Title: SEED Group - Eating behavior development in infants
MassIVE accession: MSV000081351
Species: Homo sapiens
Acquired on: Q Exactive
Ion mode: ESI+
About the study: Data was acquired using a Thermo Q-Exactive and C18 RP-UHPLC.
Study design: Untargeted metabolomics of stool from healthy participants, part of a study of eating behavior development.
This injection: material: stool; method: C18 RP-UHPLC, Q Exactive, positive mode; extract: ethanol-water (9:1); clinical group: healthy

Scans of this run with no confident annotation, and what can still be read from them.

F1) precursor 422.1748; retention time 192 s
86.096(2)
89.060(2)
94.065(1)
120.081(1)
122.060(15) "C7H8NO+"
133.086(1)
179.094(2)
180.102(100) "C10H14NO2+"
181.105(5)
241.133(1)
299.106(1)
301.154(57) "C17H21N2O3+"
302.157(5)
Call: Best ion formula, uncertain: C20H28N3O5S+. Confidence 0.62.

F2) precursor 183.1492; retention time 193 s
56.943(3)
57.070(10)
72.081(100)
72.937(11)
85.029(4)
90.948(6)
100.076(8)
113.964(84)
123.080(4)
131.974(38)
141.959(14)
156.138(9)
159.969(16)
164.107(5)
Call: C10H19N2O+; most likely C10H18N2O as [M+H]+. No structure assigned. Much of the strong signal is not assigned to this ion.

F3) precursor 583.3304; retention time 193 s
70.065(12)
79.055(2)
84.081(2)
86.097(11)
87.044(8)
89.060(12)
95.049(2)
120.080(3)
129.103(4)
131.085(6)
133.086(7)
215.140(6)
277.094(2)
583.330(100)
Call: Fragments with one fitting formula: 131.085 C10H11+, 129.103 C6H13N2O+, 120.080 C8H10N+, 89.060 C4H9O2+, 87.044 C4H7O2+, 86.097 C5H12N+, 84.081 C5H10N+, 79.055 C6H7+, 70.065 C4H8N+. Commonly read as 120.080 (phenylalanine immonium), 89.060 (polyethylene glycol unit), 86.097 (leucine or isoleucine immonium), though other structures fit.

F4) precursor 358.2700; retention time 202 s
70.065(3)
72.081(2)
84.081(1)
86.096(100) "C5H12N+"
87.100(2)
89.060(2)
132.102(3)
133.101(2)
199.180(43) "C11H23N2O+"
200.184(2)
206.118(3)
227.175(16) "C12H23N2O2+"
235.144(3)
245.186(7) "C12H25N2O3+"
Call: C18H36N3O4+; most likely C18H35N3O4 as [M+H]+. No structure assigned. Confidence 0.98.
Structure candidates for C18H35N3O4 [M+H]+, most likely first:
- 0.15 Leu-leu-leu, CC(C)CC(N)C(=O)NC(CC(C)C)C(=O)NC(CC(C)C)C(=O)O
- 0.04 Ile-Ile-Ile, CCC(C)C(N)C(=O)NC(C(=O)NC(C(=O)O)C(C)CC)C(C)CC
- 0.81 other

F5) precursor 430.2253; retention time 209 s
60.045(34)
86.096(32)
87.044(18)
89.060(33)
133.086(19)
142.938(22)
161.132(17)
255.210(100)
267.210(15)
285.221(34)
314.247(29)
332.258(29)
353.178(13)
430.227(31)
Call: Ranked ion formulas (unconfirmed): C21H36NO6S+ (89% of fragment height). Assuming C21H36NO6S+: assigned ions: 353.178 C19H29O4S+, 332.258 C21H34NO2+, 285.221 C20H29O+, 267.210 C20H27+, 255.210 C19H27+, 161.132 C12H17+, 87.044 C4H7O2+, 86.096 C5H12N+, 60.045 C2H6NO+.

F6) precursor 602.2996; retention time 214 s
70.065(9) "C4H8N+"
84.044(10) "C4H6NO+"
86.096(9) "C5H12N+"
89.060(18) "C4H9O2+"
126.055(43) "C6H8NO2+"
133.086(9)
133.101(10)
138.055(100) "C7H8NO2+"
144.066(19) "C6H10NO3+"
148.004(10)
168.066(33) "C8H10NO3+"
186.076(33) "C8H12NO4+"
204.087(62) "C8H14NO5+"
283.241(7) "C21H31+"
Call: Best ion formula, uncertain: C29H48NO10S+. Confidence 0.61.

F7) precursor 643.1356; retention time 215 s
70.065(8) "C4H8N+"
79.054(10) "C6H7+"
81.034(11) "C5H5O+"
81.070(7) "C6H9+"
83.049(9) "C5H7O+"
86.096(6) "C5H12N+"
87.044(10) "C4H7O2+"
89.060(31) "C4H9O2+"
95.049(5) "C6H7O+"
105.070(5) "C8H9+"
131.086(5) "C10H11+"
133.086(16)
333.062(100)
334.064(6)
Call: Likely Sulfadimethoxine, COc1cc(NS(=O)(=O)c2ccc(N)cc2)nc(OC)n1 (C12H14N4O4S, [2M+Na]+). Class: Benzene and substituted derivatives. This ion alone may not settle the call. Confidence 0.72.

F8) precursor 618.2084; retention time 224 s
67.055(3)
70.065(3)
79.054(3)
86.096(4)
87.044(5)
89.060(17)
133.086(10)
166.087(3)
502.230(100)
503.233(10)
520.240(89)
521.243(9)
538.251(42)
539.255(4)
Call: Losses from the precursor: SO3 to 538.251. Fragments with one fitting formula: 89.060 C4H9O2+, 87.044 C4H7O2+. Commonly read as 89.060 (polyethylene glycol unit), though other structures fit.

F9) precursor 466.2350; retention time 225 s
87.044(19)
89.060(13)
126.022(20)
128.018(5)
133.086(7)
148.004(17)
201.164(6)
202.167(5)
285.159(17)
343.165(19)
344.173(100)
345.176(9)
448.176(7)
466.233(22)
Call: Fragments with one fitting formula: 89.060 C4H9O2+, 87.044 C4H7O2+.

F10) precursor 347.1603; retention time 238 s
85.028(16) "C4H5O2+"
91.054(15) "C7H7+"
95.049(18) "C6H7O+"
107.086(27) "C8H11+"
115.039(27) "C5H7O3+"
131.085(79) "C10H11+"
149.096(100) "C10H13O+"
150.100(20)
174.091(37) "C11H12NO+"
191.081(74) "C10H11N2O2+"
209.117(17) "C12H17O3+"
215.118(15) "C13H15N2O+"
216.102(32) "C13H14NO2+"
231.113(25) "C13H15N2O2+"
Call: Best ion formula, uncertain: C18H23N2O5+. Confidence 0.71.

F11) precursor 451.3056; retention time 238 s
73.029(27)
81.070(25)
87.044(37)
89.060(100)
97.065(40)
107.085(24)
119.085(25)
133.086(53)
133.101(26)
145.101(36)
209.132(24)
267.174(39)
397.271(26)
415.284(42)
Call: Losses from the precursor: 2 H2O to 415.284. Fragments with one fitting formula: 145.101 C11H13+, 119.085 C9H11+, 107.085 C8H11+, 97.065 C6H9O+, 89.060 C4H9O2+, 87.044 C4H7O2+, 81.070 C6H9+, 73.029 C3H5O2+. Commonly read as 89.060 (polyethylene glycol unit), though other structures fit.

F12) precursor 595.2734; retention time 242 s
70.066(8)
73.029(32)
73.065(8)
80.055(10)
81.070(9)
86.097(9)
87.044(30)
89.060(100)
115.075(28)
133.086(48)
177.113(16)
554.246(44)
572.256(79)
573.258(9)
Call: Fragments with one fitting formula: 115.075 C6H11O2+, 89.060 C4H9O2+, 87.044 C4H7O2+, 86.097 C5H12N+, 81.070 C6H9+, 73.065 C4H9O+, 73.029 C3H5O2+, 70.066 C4H8N+. Commonly read as 89.060 (polyethylene glycol unit), though other structures fit.

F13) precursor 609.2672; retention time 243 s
81.070(7) "C6H9+"
87.044(12) "C4H7O2+"
89.060(36)
126.022(9)
133.086(22)
151.075(12) "C9H11O2+"
202.084(22) "C10H13NNaO2+"
311.136(12)
321.157(17)
323.136(12)
365.147(100)
366.150(12)
488.212(13)
609.267(9) "C33H38N4NaO6+ precursor"
Call: C33H38N4NaO6+; most likely C33H38N4O6 as [M+Na]+. No structure assigned. Class: Tetrapyrroles and derivatives. This ion alone may not settle the call. Confidence 0.88.

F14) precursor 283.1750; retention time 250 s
57.070(9) "C4H9+"
69.070(9) "C5H9+"
81.070(11) "C6H9+"
83.086(7) "C6H11+"
89.060(100) "C4H9O2+"
93.070(6) "C7H9+"
95.085(9) "C7H11+"
107.085(6) "C8H11+"
121.101(7) "C9H13+"
133.086(40)
177.112(7) "C8H17O4+"
237.164(7)
264.232(19)
265.233(6)
Call: Tentatively Hexaethylene glycol, OCCOCCOCCOCCOCCOCCO (C12H26O7, [M+H]+). Class: Organooxygen compounds. Confidence 0.56.
Structure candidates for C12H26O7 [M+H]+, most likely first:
- 0.56 Hexaethylene glycol, OCCOCCOCCOCCOCCOCCO
- 0.44 other

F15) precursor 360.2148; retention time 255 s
55.055(9) "C4H7+"
57.070(12) "C4H9+"
81.070(11) "C6H9+"
85.029(13) "C4H5O2+"
89.060(100)
93.010(23)
95.086(8) "C7H11+"
101.096(16) "C6H13O+"
133.086(14)
137.037(24)
145.122(25) "C8H17O2+"
181.063(19)
287.125(9) "C15H20NaO4+"
343.188(20) "C19H28NaO4+"
Call: Best ion formula, uncertain: C19H31NNaO4+. This ion alone may not settle the call. Confidence 0.82.

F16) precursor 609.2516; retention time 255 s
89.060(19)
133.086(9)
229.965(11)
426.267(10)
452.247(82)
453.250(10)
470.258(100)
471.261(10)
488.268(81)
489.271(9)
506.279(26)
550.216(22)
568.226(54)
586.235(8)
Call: Fragments with one fitting formula: 89.060 C4H9O2+. Commonly read as 89.060 (polyethylene glycol unit), though other structures fit.

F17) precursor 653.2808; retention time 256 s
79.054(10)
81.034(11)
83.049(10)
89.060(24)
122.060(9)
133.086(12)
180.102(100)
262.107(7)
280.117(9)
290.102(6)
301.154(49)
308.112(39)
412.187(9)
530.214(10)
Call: Fragments with one fitting formula: 122.060 C7H8NO+, 89.060 C4H9O2+, 83.049 C5H7O+, 81.034 C5H5O+, 79.054 C6H7+. Commonly read as 89.060 (polyethylene glycol unit), though other structures fit.

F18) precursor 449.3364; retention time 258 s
76.039(31) "C2H6NO2+"
81.070(17) "C6H9+"
89.060(35)
95.086(14) "C7H11+"
107.085(15) "C8H11+"
119.086(14) "C9H11+"
133.086(14)
145.101(14) "C11H13+"
175.148(14) "C13H19+"
321.257(14) "C24H33+"
339.269(20) "C24H35O+"
385.136(58)
403.147(48)
414.300(100) "C26H40NO3+"
Call: Best ion formula, uncertain: C26H45N2O4+. Confidence 0.53.
Structure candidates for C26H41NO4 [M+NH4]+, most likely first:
- 0.10 CC(CCC(=O)NCC(=O)O)C1CCC2C3CC=C4CC(O)CCC4(C)C3CCC12C
- 0.04 CC(CCC(=O)NCC(=O)O)C1CCC2C3C(O)CC4C=CCCC4(C)C3CCC12C (in silico)
- 0.86 other

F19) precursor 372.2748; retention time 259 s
71.086(34) "C5H11+"
81.070(25) "C6H9+"
83.086(20) "C6H11+"
89.060(39)
95.086(21) "C7H11+"
97.101(45) "C7H13+"
99.080(34) "C6H11O+"
107.085(22) "C8H11+"
125.096(49) "C8H13O+"
133.086(21)
133.101(19)
189.112(44) "C9H17O4+"
277.215(24) "C18H29O2+"
294.242(100) "C18H32NO2+"
Call: C20H38NO5+; most likely C20H37NO5 as [M+H]+. No structure assigned. Confidence 0.77.

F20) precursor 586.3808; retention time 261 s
67.055(4)
73.029(8) "C3H5O2+"
81.070(2)
87.044(4)
89.060(23) "C4H9O2+"
103.039(2)
109.101(6) "C8H13+"
133.086(12)
177.112(3)
199.133(100) "C11H19O3+"
200.136(5)
229.143(10) "C12H21O4+"
243.159(2)
343.166(9)
Call: C27H56NO12+; most likely C27H52O12 as [M+NH4]+. No structure assigned. Confidence 0.79.

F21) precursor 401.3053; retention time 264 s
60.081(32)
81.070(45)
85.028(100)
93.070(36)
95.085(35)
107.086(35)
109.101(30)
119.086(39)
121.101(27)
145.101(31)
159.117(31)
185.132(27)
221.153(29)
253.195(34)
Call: Fragments with one fitting formula: 159.117 C12H15+, 145.101 C11H13+, 121.101 C9H13+, 119.086 C9H11+, 109.101 C8H13+, 107.086 C8H11+, 95.085 C7H11+, 93.070 C7H9+, 85.028 C4H5O2+, 81.070 C6H9+, 60.081 C3H10N+. Commonly read as 85.028 (the acylcarnitine marker), though other structures fit.

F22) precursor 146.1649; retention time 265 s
58.066(6) "C3H8N+"
72.081(100) "C4H10N+ from *CCCCN"
75.092(8) "C3H11N2+"
84.081(8)
84.960(13)
86.096(9) "C5H12N+"
99.044(4)
100.112(3)
112.112(28)
122.019(3)
123.964(19)
128.107(6)
129.139(14) "C7H17N2+"
146.165(12) "C7H20N3+ precursor"
Call: [M+H]+ of C7H19N3: spermidine, NCCCCNCCCN. Class: Organonitrogen compounds. A better scan would help confirm this. Confidence 0.91.
Structure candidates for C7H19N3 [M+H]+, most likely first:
- 0.91 spermidine, NCCCCNCCCN
- 0.09 other

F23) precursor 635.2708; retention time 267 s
89.060(11)
122.060(5) "C7H8NO+"
133.086(6)
207.113(6) "C11H15N2O2+"
255.112(4) "C15H15N2O2+"
283.143(5) "C17H19N2O2+"
299.138(100) "C17H19N2O3+"
300.143(10)
326.126(11) "C18H18N2O4+•"
327.133(18) "C18H19N2O4+"
399.155(8) "C21H23N2O6+"
411.155(7) "C22H23N2O6+"
427.150(43) "C22H23N2O7+"
429.165(19) "C22H25N2O7+"
Call: C33H39N4O9+; most likely C33H38N4O9 as [M+H]+. No structure assigned. Class: Tetrapyrroles and derivatives. Confidence 0.77.
Structure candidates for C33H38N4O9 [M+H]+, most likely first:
- 0.06 Cc1c(C=C2NC(=O)C(C(O)CO)=C2CO)[nH]c(CC2=C(CCC(=O)O)C3(C)CC=C4C(=CC3=N2)NC(=O)C4C)c1CCC(=O)O (in silico)
- 0.04 C=CC1=C(C)C(=Cc2[nH]c(CC3=C(C(O)CC(=O)O)C4(C)CC(O)C5(O)C(=CC4=N3)NC(=O)C5C)c(CCC(=O)O)c2C)NC1=O (in silico)
- 0.90 other

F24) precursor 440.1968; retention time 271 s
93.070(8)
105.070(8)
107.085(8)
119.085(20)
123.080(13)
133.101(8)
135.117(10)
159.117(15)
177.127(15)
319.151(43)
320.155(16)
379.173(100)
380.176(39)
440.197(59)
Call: C20H32NaO9+; most likely C20H32O9 as [M+Na]+. No structure assigned. The selected precursor is its M+1 isotope peak. Confidence 0.89.

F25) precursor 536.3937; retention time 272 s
72.081(38) "C4H10N+"
73.029(30) "C3H5O2+"
89.060(100)
118.086(27) "C5H12NO2+"
133.086(55)
144.102(38) "C7H14NO2+"
199.148(32) "C15H19+"
347.274(61)
365.284(38)
436.358(32) "C30H46NO+"
482.363(53) "C31H48NO3+"
500.374(81) "C31H50NO4+"
518.384(61) "C31H52NO5+"
536.395(65) "C31H54NO6+ precursor"
Call: C31H54NO6+; most likely C31H53NO6 as [M+H]+. No structure assigned. Class: Steroids and steroid derivatives. Confidence 0.88.
Structure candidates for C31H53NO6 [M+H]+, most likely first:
- 0.14 CC(C)C(NC(=O)CCCCC(C)C1CCC2C3C(O)CC4CC(O)CCC4(C)C3CC(O)C12C)C(=O)O (in silico)
- 0.03 CC(CCCC(C)C1CCC2C1C(O)CC1C2C(O)CC2CC(O)CCC21C)C(=O)NC(C(=O)O)C(C)C (in silico)
- 0.03 CCC(CC(C)C1CCC2C3C(O)CC4CC(O)CCC4(C)C3CC(O)C12C)C(=O)NC(C(=O)O)C(C)C (in silico)
- 0.80 other

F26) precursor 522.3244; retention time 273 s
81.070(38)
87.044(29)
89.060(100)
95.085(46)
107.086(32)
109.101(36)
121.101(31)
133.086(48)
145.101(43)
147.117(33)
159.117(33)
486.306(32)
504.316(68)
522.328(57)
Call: Losses from the precursor: H2O to 504.316. Fragments with one fitting formula: 159.117 C12H15+, 147.117 C11H15+, 145.101 C11H13+, 121.101 C9H13+, 109.101 C8H13+, 107.086 C8H11+, 95.085 C7H11+, 89.060 C4H9O2+, 87.044 C4H7O2+, 81.070 C6H9+. Commonly read as 89.060 (polyethylene glycol unit), though other structures fit. Ranked ion formulas (unconfirmed): C25H48NO10+ (91% of fragment height). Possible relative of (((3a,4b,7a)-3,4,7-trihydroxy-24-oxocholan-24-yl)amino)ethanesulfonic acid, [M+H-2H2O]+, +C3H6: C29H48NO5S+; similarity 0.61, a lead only.

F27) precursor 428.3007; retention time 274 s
67.055(27) "C5H7+"
72.081(30) "C4H10N+"
98.096(67) "C6H12N+"
109.101(44) "C8H13+"
139.112(97) "C9H15O+"
144.102(51) "C7H14NO2+"
155.107(35) "C9H15O2+"
173.117(77) "C9H17O3+"
193.122(46) "C12H17O2+"
211.133(100) "C12H19O3+"
242.175(57) "C13H24NO3+"
268.190(42) "C15H26NO3+"
293.211(69) "C18H29O3+"
314.195(28) "C16H28NO5+"
Call: Best ion formula, uncertain: C23H42NO6+. Confidence 0.70.

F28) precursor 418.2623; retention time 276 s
67.055(18) "C5H7+"
69.070(19) "C5H9+"
81.070(30) "C6H9+"
83.086(19) "C6H11+"
95.085(45) "C7H11+"
109.101(30) "C8H13+"
119.086(28) "C9H11+"
122.027(100) "C3H8NO2S+"
133.101(17)
137.132(17) "C10H17+"
155.107(24) "C9H15O2+"
161.132(91) "C12H17+"
173.117(67) "C9H17O3+"
179.143(68) "C12H19O+"
Call: C21H40NO5S+; most likely C21H39NO5S as [M+H]+. No structure assigned. A better scan would help confirm this. Confidence 0.86.

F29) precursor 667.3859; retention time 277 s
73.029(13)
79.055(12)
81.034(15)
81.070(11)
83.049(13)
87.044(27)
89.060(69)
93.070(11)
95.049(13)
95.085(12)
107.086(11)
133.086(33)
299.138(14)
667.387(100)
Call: Fragments with one fitting formula: 107.086 C8H11+, 95.085 C7H11+, 95.049 C6H7O+, 93.070 C7H9+, 89.060 C4H9O2+, 87.044 C4H7O2+, 83.049 C5H7O+, 81.070 C6H9+, 81.034 C5H5O+, 79.055 C6H7+, 73.029 C3H5O2+. Commonly read as 89.060 (polyethylene glycol unit), though other structures fit.
